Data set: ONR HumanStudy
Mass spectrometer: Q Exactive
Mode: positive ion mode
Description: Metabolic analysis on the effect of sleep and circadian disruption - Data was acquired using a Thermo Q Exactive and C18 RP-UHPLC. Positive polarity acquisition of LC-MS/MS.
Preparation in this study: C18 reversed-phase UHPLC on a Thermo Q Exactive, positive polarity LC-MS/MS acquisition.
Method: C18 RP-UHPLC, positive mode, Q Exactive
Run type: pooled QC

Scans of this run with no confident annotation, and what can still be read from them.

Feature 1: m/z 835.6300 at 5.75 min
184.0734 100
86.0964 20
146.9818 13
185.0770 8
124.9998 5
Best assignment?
Tentative composition C48H88N2O7P+. Another ion of the same compound would help confirm this. Estimated probability 0.82.
Annotated peaks: 86.0964 = C5H12N+; 184.0734 = C5H15NO4P+

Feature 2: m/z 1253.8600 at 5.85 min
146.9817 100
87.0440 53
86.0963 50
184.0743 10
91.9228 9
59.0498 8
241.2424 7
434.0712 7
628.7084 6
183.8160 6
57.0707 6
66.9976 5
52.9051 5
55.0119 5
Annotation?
No formula scored well. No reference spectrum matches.

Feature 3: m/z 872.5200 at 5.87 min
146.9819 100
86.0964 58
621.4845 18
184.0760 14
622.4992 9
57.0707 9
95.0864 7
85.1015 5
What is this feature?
No formula scored well. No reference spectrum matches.
